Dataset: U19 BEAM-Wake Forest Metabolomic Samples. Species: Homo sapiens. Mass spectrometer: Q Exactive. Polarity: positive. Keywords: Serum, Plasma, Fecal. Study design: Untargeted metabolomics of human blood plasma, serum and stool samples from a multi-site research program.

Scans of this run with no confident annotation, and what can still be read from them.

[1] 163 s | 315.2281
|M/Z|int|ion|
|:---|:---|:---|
|225.0759|100||
|165.0548|80|C9H9O3+ loss of C7H22N2O|
|201.1239|63|C9H17N2O3+ loss of C7H14O|
|149.0599|61|C9H9O2+ loss of C7H22N2O2|
|71.0494|53|C4H7O+|
|98.0965|53|C6H12N+|
|99.0441|44|C5H7O2+|
|84.0809|40|C5H10N+|
|188.0709|33||
|179.0708|30||
|130.0655|28|C9H8N+ loss of C7H23NO4|
|74.0967|27|C4H12N+|
|86.0965|27|C5H12N+|
|281.1378|25||
|269.1364|22||
|72.0810|22|C4H10N+|
|95.0492|21|C6H7O+|
|251.0921|21||
|123.0444|18|C7H7O2+ loss of C9H24N2O2|
|107.0859|17|C8H11+|
|70.0656|17|C4H8N+|
|81.0702|16|C6H9+|
|157.1338|16|C8H17N2O+ loss of C8H14O3|
|315.2294|16|C16H31N2O4+ precursor|
|109.0652|15|C7H9O+|
|151.0757|15|C9H11O2+ loss of C7H20N2O2|
|263.1284|15||
|270.1246|15||
Tentative composition C16H31N2O4+. A better scan would help confirm this. (p = 0.79)

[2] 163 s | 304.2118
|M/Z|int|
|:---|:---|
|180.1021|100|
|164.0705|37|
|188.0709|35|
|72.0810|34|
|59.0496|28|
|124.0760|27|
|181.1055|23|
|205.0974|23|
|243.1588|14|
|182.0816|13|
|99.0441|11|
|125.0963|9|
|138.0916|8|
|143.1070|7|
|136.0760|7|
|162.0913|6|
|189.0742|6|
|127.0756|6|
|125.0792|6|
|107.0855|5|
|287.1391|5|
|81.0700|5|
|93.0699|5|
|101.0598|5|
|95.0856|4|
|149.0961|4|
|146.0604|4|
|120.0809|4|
Ion formula C15H30NO5+; adduct and structure open. A better scan would help confirm this.

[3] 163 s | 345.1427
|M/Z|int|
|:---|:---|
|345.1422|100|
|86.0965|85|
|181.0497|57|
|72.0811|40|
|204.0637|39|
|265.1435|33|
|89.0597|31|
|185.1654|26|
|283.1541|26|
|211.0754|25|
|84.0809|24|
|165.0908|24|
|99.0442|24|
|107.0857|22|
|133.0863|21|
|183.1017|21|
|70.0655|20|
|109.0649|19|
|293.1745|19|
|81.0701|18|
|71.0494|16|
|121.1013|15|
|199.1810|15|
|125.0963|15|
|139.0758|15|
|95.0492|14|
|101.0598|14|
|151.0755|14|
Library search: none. Formula: undetermined. Low-mass fragments fit 151.0755 C9H11O2+, 139.0758 C8H11O2+, 133.0863 C6H13O3+, 125.0963 C8H13O+, 121.1013 C9H13+, 109.0649 C7H9O+, 107.0857 C8H11+, 101.0598 C5H9O2+, 99.0442 C5H7O2+, 95.0492 C6H7O+, 89.0597 C4H9O2+, 86.0965 C5H12N+, 84.0809 C5H10N+, 81.0701 C6H9+, 72.0811 C4H10N+, 71.0494 C4H7O+, 70.0655 C4H8N+. Possible markers: 133.0863 (polyethylene glycol unit), 89.0597 (polyethylene glycol unit), 86.0965 (leucine or isoleucine immonium).

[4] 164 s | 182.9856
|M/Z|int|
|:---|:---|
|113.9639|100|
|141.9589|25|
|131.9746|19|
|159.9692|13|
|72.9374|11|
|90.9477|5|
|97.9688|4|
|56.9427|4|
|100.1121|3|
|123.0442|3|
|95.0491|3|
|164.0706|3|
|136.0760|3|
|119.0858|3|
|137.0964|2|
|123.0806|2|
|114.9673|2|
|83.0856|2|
Likely inorganic or metal-containing ion. (p = 0.80)

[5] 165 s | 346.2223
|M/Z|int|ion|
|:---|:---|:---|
|265.1433|100|C15H21O4+ loss of C2H11NO2|
|209.1174|63||
|86.0965|51||
|99.0440|39|C5H7O2+|
|151.1119|38|C10H15O+ loss of C7H17NO5|
|72.0810|35||
|283.1538|33|C15H23O5+ loss of C2H9NO|
|121.1014|26|C9H13+|
|101.0596|25|C5H9O2+|
|247.1330|25|C15H19O3+ loss of C2H13NO3|
|109.1012|25|C8H13+|
|183.1018|24|C10H15O3+ loss of C7H17NO3|
|295.1901|23||
|109.0649|23|C7H9O+|
|93.0699|22|C7H9+|
|165.0912|22|C10H13O2+ loss of C7H19NO4|
|84.0809|21||
|266.1469|20||
|185.1653|19||
|107.0857|19|C8H11+|
|85.0648|19|C5H9O+|
|186.1686|18||
|124.0760|17||
|166.0862|17|C9H12NO2+ loss of C8H20O4|
|153.0913|17|C9H13O2+ loss of C8H19NO4|
|224.0916|17||
|313.2006|17||
|293.1748|17|C17H25O4+ loss of 2 H2O + NH3|
Tentative composition C17H32NO6+. A better scan would help confirm this. (p = 0.76)

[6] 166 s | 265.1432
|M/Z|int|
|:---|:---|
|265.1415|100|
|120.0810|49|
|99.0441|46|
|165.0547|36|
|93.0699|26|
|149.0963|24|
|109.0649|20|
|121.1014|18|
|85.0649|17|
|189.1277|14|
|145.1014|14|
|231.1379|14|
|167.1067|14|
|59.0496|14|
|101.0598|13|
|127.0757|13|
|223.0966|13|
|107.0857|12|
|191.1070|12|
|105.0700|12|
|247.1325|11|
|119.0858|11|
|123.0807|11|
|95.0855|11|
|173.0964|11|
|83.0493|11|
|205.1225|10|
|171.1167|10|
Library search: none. Formula: undetermined. Losses from the precursor: H2O to 247.1325, C3H6 to 223.0966, C2H4O2 to 205.1225, C6H10O4 to 119.0858. Low-mass fragments fit 171.1167 C13H15+, 149.0963 C10H13O+, 145.1014 C11H13+, 127.0757 C7H11O2+, 123.0807 C8H11O+, 121.1014 C9H13+, 120.0810 C8H10N+, 119.0858 C9H11+, 109.0649 C7H9O+, 107.0857 C8H11+, 105.0700 C8H9+, 101.0598 C5H9O2+, 99.0441 C5H7O2+, 95.0855 C7H11+, 93.0699 C7H9+, 85.0649 C5H9O+, 83.0493 C5H7O+, 59.0496 C3H7O+. Possible markers: 120.0810 (phenylalanine immonium).

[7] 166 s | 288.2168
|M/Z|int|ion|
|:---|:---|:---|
|209.1539|100|C13H21O2+ loss of C2H9NO2|
|227.1642|72|C13H23O3+ loss of C2H7NO|
|95.0491|47|C6H7O+ loss of C9H23NO3|
|207.1383|40|C13H19O2+ loss of C2H11NO2|
|123.0806|40|C8H11O+ loss of C7H19NO3|
|99.0441|39|C5H7O2+ loss of C10H23NO2|
|253.1434|36||
|141.0914|31|C8H13O2+ loss of C7H17NO2|
|59.0496|31|C3H7O+|
|81.0700|30|C6H9+|
|149.0960|27|C10H13O+ loss of C5H17NO3|
|167.1066|26||
|109.0649|25|C7H9O+ loss of C8H21NO3|
|151.1120|24|C10H15O+ loss of C5H15NO3|
|225.1488|24|C13H21O3+ loss of C2H9NO|
|95.0856|23|C7H11+ loss of C8H19NO4|
|133.1016|23|C10H13+ loss of C5H17NO4|
|101.0598|23|C5H9O2+ loss of C10H21NO2|
|107.0856|22|C8H11+ loss of C7H19NO4|
|191.1435|22|C13H19O+ loss of C2H11NO3|
|71.0494|19|C4H7O+|
|235.1329|18||
|135.0808|18|C9H11O+ loss of C6H19NO3|
|153.0911|18|C9H13O2+ loss of C6H17NO2|
|125.0964|17|C8H13O+ loss of C7H17NO3|
|119.0859|17|C9H11+ loss of C6H19NO4|
|137.0964|17|C9H13O+ loss of C6H17NO3|
|111.0806|17|C7H11O+ loss of C8H19NO3|
Tentative composition C15H30NO4+. (p = 0.81)

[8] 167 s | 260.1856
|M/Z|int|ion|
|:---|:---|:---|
|207.1018|100||
|143.1069|89|C8H15O2+ loss of C5H11NO2|
|179.1069|54|C11H15O2+ loss of C2H11NO2|
|225.1122|52||
|243.1227|50||
|109.1013|42|C8H13+ loss of C5H13NO4|
|227.1641|41||
|183.1019|38|C10H15O3+ loss of C3H11NO|
|125.0963|34|C8H13O+ loss of C5H13NO3|
|127.1120|34|C8H15O+ loss of C5H11NO3|
|209.1539|30||
|161.0961|26|C11H13O+ loss of C2H13NO3|
|151.1119|23|C10H15O+ loss of C3H11NO3|
|189.0913|19||
|123.0806|19|C8H11O+ loss of C5H15NO3|
|207.1382|16|C13H19O2+ loss of 2 H2O + NH3|
|99.0441|16|C5H7O2+ loss of C8H19NO2|
|208.1052|15||
|107.0856|15|C8H11+ loss of C5H15NO4|
|147.0807|11|C10H11O+ loss of C3H15NO3|
|165.0911|11|C10H13O2+ loss of C3H13NO2|
|133.1015|11|C10H13+ loss of C3H13NO4|
|119.0858|11|C9H11+ loss of C4H15NO4|
|71.0494|11|C4H7O+ loss of C9H19NO3|
|95.0491|10|C6H7O+ loss of C7H19NO3|
|167.1067|10|C10H15O2+ loss of C3H11NO2|
|101.0598|10|C5H9O2+ loss of C8H17NO2|
|226.1155|10||
Ion C13H26NO4+, likely [M+NH4]+ of C13H22O4; structure open. (p = 0.89)

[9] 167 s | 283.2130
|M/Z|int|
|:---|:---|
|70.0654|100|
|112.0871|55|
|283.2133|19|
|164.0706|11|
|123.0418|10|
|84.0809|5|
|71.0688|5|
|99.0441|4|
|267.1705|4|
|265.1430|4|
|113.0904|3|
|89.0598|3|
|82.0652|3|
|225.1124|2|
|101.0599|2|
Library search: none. Ranked ion formulas (unconfirmed): C14H27N4O2+ (66% of fragment height). Low-mass fragments fit 112.0871 C5H10N3+, 84.0809 C5H10N+, 70.0654 C4H8N+. Possible markers: 70.0654 (proline immonium).

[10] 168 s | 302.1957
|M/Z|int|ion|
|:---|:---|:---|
|180.1022|100||
|127.0756|57|C7H11O2+ loss of C8H17NO3|
|188.0921|40|C8H14NO4+ loss of C7H14O|
|142.0865|36||
|124.0760|25||
|99.0441|24|C5H7O2+|
|83.0493|14|C5H7O+|
|132.0295|12||
|231.1381|11|C15H19O2+ loss of H9NO3|
|249.1486|11|C15H21O3+ loss of 2 H2O + NH3|
|256.1907|10|C14H26NO3+ loss of CH2O2|
|267.1592|10|C15H23O4+ loss of H2O + NH3|
|160.0969|9|C7H14NO3+ loss of C8H14O2|
|181.1057|7||
|109.0649|7|C7H9O+ loss of C8H19NO4|
|181.1226|7|C11H17O2+ loss of C4H11NO3|
|69.0702|7|C5H9+|
|74.0239|7||
|167.1069|6|C10H15O2+ loss of C5H13NO3|
|163.1117|6|C11H15O+ loss of C4H13NO4|
|84.0809|6||
|155.1070|6|C9H15O2+ loss of C6H13NO3|
|96.0808|6||
|86.0965|6||
|149.0963|6|C10H13O+ loss of C5H15NO4|
|99.0805|6|C6H11O+|
|189.1278|5|C13H17O+ loss of C2H11NO4|
|97.0650|5|C6H9O+|
Ion formula C15H28NO5+; adduct and structure open. A better scan would help confirm this. (p = 0.96)

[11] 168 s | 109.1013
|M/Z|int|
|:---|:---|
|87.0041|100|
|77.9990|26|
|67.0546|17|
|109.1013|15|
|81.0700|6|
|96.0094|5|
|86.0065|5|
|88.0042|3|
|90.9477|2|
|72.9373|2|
Ion formula C8H13+; adduct and structure open. A better scan would help confirm this. Much of the strong signal is not assigned to this ion.

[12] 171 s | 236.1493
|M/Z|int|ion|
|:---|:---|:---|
|124.0759|100||
|173.1175|33|C9H17O3+ loss of CH5NO2|
|155.1067|27|C9H15O2+ loss of CH7NO3|
|112.0394|25||
|126.0915|17||
|109.1013|12|C8H13+ loss of C2H9NO5|
|109.0649|10|C7H9O+ loss of C3H13NO4|
|107.0855|10|C8H11+ loss of C2H11NO5|
|133.1014|9||
|138.0915|8||
|159.1169|7||
|81.0701|7|C6H9+ loss of C4H13NO5|
|87.0441|6|C4H7O2+ loss of C6H15NO3|
|201.1129|6|C10H17O4+ loss of H2O + NH3|
|174.1208|6||
|219.1017|5||
|161.0959|5||
|95.0491|5|C6H7O+ loss of C4H15NO4|
|219.1379|5||
|135.0808|5|C9H11O+ loss of CH11NO4|
|69.0701|5|C5H9+ loss of C5H13NO5|
|197.1175|5||
|201.1280|5||
|95.0855|4|C7H11+ loss of C3H11NO5|
|93.0699|4|C7H9+ loss of C3H13NO5|
|189.1275|4||
|119.0856|4|C9H11+ loss of CH11NO5|
|137.0965|4|C9H13O+ loss of CH9NO4|
Ion formula C10H22NO5+; adduct and structure open. A better scan would help confirm this. (p = 0.98)

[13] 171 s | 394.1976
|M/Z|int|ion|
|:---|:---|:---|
|235.1076|100|C12H15N2O3+ loss of C7H13NO3|
|120.0810|58|C8H10N+|
|86.0965|20|C5H12N+|
|175.0868|19|C10H11N2O+|
|236.1114|15||
|130.0653|13|C9H8N+|
|263.1028|11|C13H15N2O4+ loss of C6H13NO2|
|132.1020|8|C6H14NO2+|
|217.0969|7|C12H13N2O2+ loss of C7H15NO4|
|190.0866|6|C11H12NO2+|
|70.0655|6|C4H8N+|
|125.0963|6|C8H13O+|
|172.0758|6|C11H10NO+|
|121.0844|5||
|84.0809|5|C5H10N+|
|233.0787|5||
|88.0394|5|C3H6NO2+|
|201.1239|4||
|95.0855|4||
|109.0649|4||
|218.0816|4||
|124.0760|4||
|81.0337|3||
|279.1706|3||
|110.0715|3||
|137.0601|3||
|91.0542|3||
|153.0910|2||
Ion C19H28N3O6+, likely [M+H]+ of C19H27N3O6; structure open. Likely class: Polypeptides. (p = 0.97).
Candidates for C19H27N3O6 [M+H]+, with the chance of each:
- Asp-Phe-Leu, CC(C)CC(NC(=O)C(Cc1ccccc1)NC(=O)C(N)CC(=O)O)C(=O)O, p=0.30
- Asp-Phe-Ile, CCC(C)C(NC(=O)C(Cc1ccccc1)NC(=O)C(N)CC(=O)O)C(=O)O, p=0.18
- other, p=0.52

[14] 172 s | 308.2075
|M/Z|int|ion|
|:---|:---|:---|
|164.0706|100|C9H10NO2+ loss of C5H20O4|
|138.0917|31||
|165.0741|25||
|182.0816|22||
|152.0708|16|C8H10NO2+ loss of C6H20O4|
|136.0761|15||
|124.0760|8||
|126.0916|7||
|139.0950|7||
|59.0496|6|C3H7O+|
|183.0849|6||
|133.1015|5|C10H13+ loss of C4H17NO6|
|166.0864|5|C9H12NO2+ loss of C5H18O4|
|152.0571|4||
|153.0742|4||
|170.0814|3||
|84.0809|3||
|137.0793|2||
|151.1119|2||
|153.0409|2||
|109.1014|2||
|95.0492|2||
|109.0649|2||
Tentative composition C14H30NO6+. A better scan would help confirm this. (p = 0.71)

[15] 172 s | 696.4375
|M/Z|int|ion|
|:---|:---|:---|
|89.0597|100|C4H9O2+ (piece *CCOCCO)|
|133.0862|54|C6H13O3+ (piece *CCOCCOCCO)|
|87.0441|18|C4H7O2+|
|177.1124|12|C8H17O4+ (piece *CCOCCOCCOCCO)|
|131.0706|5|C6H11O3+|
|90.0631|4||
|134.0895|3||
|175.0967|2||
|73.0651|2||
Likely HO-PEG15-OH, OCCOCCOCCOCCOCCOCCOCCOCCOCCOCCOCCOCCOCCOCCOCCO (C30H62O16, [M+NH4]+). Likely class: Organooxygen compounds. (p = 0.89).
Candidates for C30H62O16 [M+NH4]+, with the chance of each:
- HO-PEG15-OH, OCCOCCOCCOCCOCCOCCOCCOCCOCCOCCOCCOCCOCCOCCOCCO, p=0.89
- other, p=0.11

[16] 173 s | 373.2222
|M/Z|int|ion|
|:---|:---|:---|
|133.1015|100|C10H13+|
|135.1171|82|C10H15+|
|134.1048|69||
|109.1013|52|C8H13+|
|137.0964|51|C9H13O+|
|193.1590|46|C13H21O+ loss of C6H12O6|
|175.1483|38|C13H19+ loss of C6H14O7|
|89.0597|38|C4H9O2+|
|138.0997|36||
|210.1572|32||
|119.0858|30|C9H11+|
|192.1468|30||
|87.0441|29|C4H7O2+|
|211.1695|23|C13H23O2+ loss of C6H10O5|
|191.1433|22|C13H19O+ loss of C6H14O6|
|209.1538|20|C13H21O2+ loss of C6H12O5|
|107.0856|20|C8H11+|
|133.0863|17|C6H13O3+|
|95.0856|16|C7H11+|
|149.1325|15|C11H17+|
|85.0284|12|C4H5O2+|
|121.1013|12|C9H13+|
|109.0650|12|C7H9O+|
|135.0807|11|C9H11O+|
|73.0287|11|C3H5O2+|
|150.1359|11||
|165.1275|10|C11H17O+|
|81.0700|9|C6H9+|
Ion C19H33O7+, likely [M+H]+ of C19H32O7; structure open. Likely class: Fatty Acyls. (p = 0.90).
Candidates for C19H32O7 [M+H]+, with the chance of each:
- CC1=CC(=O)CC(C)(C)C1CCC(C)OC1OC(CO)C(O)C(O)C1O, p=0.12
- other, p=0.88

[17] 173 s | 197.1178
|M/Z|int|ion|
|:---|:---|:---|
|124.0760|100||
|179.1068|54|C11H15O2+ loss of H2O|
|197.1177|54|C11H17O3+ precursor|
|135.1171|27|C10H15+ loss of CH2O3|
|107.0856|26|C8H11+ loss of C3H6O3|
|133.1015|23|C10H13+ loss of CH2O2 + H2O|
|138.0917|19||
|161.0960|17|C11H13O+ loss of 2 H2O|
|166.0862|13||
|93.0699|12|C7H9+ loss of C4H8O3|
|137.0965|12|C9H13O+ loss of C2H4O2|
|110.0602|11||
|85.0285|10|C4H5O2+ loss of C7H12O|
|81.0700|9|C6H9+ loss of C5H8O3|
|109.0650|8|C7H9O+ loss of C4H8O2|
|119.0858|8|C9H11+ loss of C2H6O3|
|106.9920|8||
|109.1013|7|C8H13+ loss of C3H4O3|
|105.0699|7|C8H9+ loss of C3H8O3|
|95.0492|7|C6H7O+ loss of C5H10O2|
|125.0029|7||
|108.0809|7||
|99.0441|7|C5H7O2+ loss of C6H10O|
|180.1104|7||
|158.0027|7||
|71.0131|7|C3H3O2+ loss of C8H14O|
|95.0856|6|C7H11+ loss of C4H6O3|
|151.1120|6|C10H15O+ loss of CH2O2|
Ion formula C11H17O3+; adduct and structure open. (p = 1.00)

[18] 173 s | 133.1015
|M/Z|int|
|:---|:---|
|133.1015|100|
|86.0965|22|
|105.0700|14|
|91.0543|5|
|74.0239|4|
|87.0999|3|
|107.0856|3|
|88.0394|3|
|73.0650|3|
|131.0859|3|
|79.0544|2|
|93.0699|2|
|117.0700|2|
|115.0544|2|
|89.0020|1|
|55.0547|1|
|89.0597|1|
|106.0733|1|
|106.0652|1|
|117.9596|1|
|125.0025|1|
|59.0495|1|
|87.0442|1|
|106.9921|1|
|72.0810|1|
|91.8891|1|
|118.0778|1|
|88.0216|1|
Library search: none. Formula: undetermined. Losses from the precursor: C2H4 to 105.0700, C3H6 to 91.0543. Low-mass fragments fit 131.0859 C10H11+, 117.0700 C9H9+, 107.0856 C8H11+, 105.0700 C8H9+, 93.0699 C7H9+, 91.0543 C7H7+, 79.0544 C6H7+, 55.0547 C4H7+. Possible markers: 91.0543 (benzyl or tropylium).

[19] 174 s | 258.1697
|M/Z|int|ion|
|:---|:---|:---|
|116.0708|100|C5H10NO2+ loss of C8H14O2|
|70.0654|39|C4H8N+ loss of C9H16O4|
|217.9899|31||
|113.9639|25||
|258.1701|23|C13H24NO4+ precursor|
|150.9843|19||
|86.0965|18|C5H12N+ loss of C8H12O4|
|236.0005|17||
|240.1595|16|C13H22NO3+ loss of H2O|
|182.9742|13||
|225.1485|10||
|97.1013|9|C7H13+ loss of C6H11NO4|
|212.9847|8||
|99.0441|8|C5H7O2+ loss of C8H17NO2|
|146.1179|7|C7H16NO2+ loss of C6H8O2|
|125.0964|6|C8H13O+ loss of C5H11NO3|
|81.0336|6|C5H5O+ loss of C8H19NO3|
|117.0741|6||
|194.9744|6||
|83.0857|4||
|55.0547|4||
|107.0855|4||
|131.9746|4||
|207.1383|3||
|212.1648|3||
|218.9931|3||
|95.0856|3||
|81.0700|3||
Ion C13H24NO4+, likely [M+H]+ of C13H23NO4; structure open. Likely class: Carboxylic acids and derivatives. (p = 0.89).
Candidates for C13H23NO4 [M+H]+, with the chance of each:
- CCCCCC(O)CC(=O)N1CCCC1C(=O)O (in silico), p=0.13
- other, p=0.87
